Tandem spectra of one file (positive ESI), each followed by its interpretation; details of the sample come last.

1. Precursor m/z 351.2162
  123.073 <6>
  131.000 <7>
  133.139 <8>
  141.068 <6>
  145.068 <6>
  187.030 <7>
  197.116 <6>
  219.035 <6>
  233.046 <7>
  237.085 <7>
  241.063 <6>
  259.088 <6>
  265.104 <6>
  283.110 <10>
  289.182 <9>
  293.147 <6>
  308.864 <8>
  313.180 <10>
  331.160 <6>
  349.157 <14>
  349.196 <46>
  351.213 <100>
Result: Tentative composition C18H32NaO5+. Another ion of the same compound would help confirm this. RT 179 s.

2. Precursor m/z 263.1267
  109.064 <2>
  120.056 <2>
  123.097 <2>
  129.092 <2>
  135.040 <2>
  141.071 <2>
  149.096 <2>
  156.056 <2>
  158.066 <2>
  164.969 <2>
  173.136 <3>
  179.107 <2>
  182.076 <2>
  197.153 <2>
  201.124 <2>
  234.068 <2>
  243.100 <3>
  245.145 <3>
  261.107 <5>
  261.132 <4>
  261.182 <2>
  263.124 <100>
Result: Tentative composition C15H19O4+. A better scan would help confirm this. RT 186 s.

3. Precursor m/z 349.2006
  125.058 <5>
  189.084 <7>
  203.140 <5> (C12H20NaO+)
  207.097 <100> (C10H16NaO3+)
  208.103 <21>
  219.129 <4>
  244.141 <7>
  260.136 <9>
  261.105 <5>
  261.146 <6>
  262.152 <51>
  263.159 <11> (C14H24NaO3+)
  277.129 <5>
  303.155 <47> (C16H24NaO4+)
  304.158 <10>
  305.162 <5>
  315.194 <5>
  329.171 <5>
  331.187 <11> (C18H28NaO4+)
  332.193 <5>
  333.202 <5>
  347.181 <47>
Result: Likely formula C18H30O5 ([M+Na]+, ion C18H30NaO5+). A better scan would help confirm this. (p = 0.74). RT 197 s.

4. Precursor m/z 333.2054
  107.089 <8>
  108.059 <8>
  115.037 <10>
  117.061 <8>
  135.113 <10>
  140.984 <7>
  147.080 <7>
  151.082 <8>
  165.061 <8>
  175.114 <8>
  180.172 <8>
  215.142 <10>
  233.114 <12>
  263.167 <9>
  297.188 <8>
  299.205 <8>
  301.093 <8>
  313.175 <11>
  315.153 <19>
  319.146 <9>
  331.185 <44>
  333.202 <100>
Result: Tentative composition C20H29O4+. A better scan would help confirm this. RT 220 s.

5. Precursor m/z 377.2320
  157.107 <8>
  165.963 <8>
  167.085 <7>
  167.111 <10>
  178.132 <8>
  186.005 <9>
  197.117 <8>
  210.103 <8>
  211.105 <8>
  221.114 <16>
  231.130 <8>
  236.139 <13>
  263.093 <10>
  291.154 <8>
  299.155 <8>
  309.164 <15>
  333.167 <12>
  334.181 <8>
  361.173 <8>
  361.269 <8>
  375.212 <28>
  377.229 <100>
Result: Tentative composition C22H33O5+. Another ion of the same compound would help confirm this. RT 222 s.

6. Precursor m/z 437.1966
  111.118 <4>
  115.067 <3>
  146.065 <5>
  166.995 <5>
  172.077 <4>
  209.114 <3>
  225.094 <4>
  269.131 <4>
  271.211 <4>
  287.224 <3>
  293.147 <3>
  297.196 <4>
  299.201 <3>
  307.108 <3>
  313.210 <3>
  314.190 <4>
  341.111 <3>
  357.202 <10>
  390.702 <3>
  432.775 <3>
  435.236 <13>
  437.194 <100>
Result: Tentative composition C24H30NaO6+. Another ion of the same compound would help confirm this. RT 230 s.

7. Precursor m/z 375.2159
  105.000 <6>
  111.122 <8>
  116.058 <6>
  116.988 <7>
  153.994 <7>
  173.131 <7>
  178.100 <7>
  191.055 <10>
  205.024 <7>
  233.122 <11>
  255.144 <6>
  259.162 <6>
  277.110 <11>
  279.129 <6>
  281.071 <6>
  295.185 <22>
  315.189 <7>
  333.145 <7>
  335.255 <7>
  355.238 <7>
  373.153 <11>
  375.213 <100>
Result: Tentative composition C20H32NaO5+. A better scan would help confirm this. RT 232 s.

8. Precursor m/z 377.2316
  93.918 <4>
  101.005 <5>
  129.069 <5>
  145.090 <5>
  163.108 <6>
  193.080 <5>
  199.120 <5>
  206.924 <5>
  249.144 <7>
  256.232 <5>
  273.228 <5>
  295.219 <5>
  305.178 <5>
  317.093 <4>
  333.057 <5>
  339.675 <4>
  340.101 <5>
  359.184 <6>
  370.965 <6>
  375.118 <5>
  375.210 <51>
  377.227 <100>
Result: Tentative composition C20H34NaO5+. A better scan would help confirm this. RT 254 s.

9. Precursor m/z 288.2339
  95.086 <1> (C7H11+)
  105.068 <1> (C8H9+)
  115.931 <1>
  116.068 <1>
  117.069 <6> (C9H9+)
  118.074 <1>
  123.856 <1>
  131.083 <3>
  133.099 <2>
  172.997 <1>
  173.131 <10> (C13H17+)
  174.134 <2>
  175.149 <3> (C13H19+)
  176.147 <2>
  183.139 <1>
  185.174 <1>
  208.180 <1>
  218.158 <1>
  259.175 <1>
  279.059 <1>
  286.312 <6>
  288.232 <100> (C19H30NO+ precursor)
Result: Tentative composition C19H30NO+. (p = 0.59). RT 257 s.

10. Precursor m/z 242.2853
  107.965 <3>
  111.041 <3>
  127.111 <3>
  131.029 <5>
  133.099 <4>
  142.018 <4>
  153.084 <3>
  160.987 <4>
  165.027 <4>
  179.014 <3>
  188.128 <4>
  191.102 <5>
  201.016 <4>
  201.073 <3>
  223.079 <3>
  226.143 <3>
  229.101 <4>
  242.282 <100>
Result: Tentative composition C16H36N+. A better scan would help confirm this. RT 313 s.

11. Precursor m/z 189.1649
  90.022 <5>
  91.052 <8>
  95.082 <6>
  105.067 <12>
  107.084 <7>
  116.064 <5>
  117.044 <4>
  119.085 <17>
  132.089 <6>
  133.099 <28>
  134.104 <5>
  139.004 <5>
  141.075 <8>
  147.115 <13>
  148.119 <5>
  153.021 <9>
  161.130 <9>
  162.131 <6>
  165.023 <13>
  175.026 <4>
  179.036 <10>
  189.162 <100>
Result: Tentative composition C14H21+. Another ion of the same compound would help confirm this. RT 321 s.

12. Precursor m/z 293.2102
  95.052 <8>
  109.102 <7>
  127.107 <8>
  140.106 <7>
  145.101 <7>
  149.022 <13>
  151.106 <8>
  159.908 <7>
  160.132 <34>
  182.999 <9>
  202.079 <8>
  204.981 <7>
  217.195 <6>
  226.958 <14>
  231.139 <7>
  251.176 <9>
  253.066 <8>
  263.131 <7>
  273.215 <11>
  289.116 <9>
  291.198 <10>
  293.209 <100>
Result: Tentative composition C18H29O3+. A better scan would help confirm this. RT 331 s.

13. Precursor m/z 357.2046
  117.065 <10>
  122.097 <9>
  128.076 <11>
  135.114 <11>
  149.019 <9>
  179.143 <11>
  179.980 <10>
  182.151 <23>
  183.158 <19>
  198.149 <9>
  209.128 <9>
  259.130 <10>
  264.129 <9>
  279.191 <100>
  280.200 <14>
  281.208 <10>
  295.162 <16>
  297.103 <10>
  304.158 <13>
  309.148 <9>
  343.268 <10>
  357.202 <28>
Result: Tentative composition C20H30NaO4+. Another ion of the same compound would help confirm this. RT 332 s.

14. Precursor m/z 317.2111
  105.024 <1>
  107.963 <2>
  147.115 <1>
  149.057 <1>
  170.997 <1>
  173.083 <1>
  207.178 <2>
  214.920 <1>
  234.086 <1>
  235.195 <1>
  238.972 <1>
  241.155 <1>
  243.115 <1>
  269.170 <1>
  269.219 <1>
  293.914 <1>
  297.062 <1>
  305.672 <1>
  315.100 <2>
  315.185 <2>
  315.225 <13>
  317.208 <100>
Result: Tentative composition C20H29O3+. A better scan would help confirm this. RT 344 s.

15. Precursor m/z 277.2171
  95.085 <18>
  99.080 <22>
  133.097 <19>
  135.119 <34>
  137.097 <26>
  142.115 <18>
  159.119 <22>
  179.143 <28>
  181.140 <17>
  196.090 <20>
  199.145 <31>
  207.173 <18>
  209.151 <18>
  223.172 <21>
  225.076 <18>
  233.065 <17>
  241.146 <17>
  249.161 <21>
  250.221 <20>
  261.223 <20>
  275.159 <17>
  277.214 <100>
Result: Tentative composition C18H29O2+. A better scan would help confirm this. Some main peaks are unassigned, so the spectrum may be mixed. RT 346 s.

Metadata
Source: Cyanobacteria
Acquired on: maXis
Preparation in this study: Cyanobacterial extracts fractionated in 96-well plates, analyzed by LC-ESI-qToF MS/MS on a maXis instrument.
This injection: method: LC-ESI-qToF MS/MS, maXis
Project: Cyanobacteria
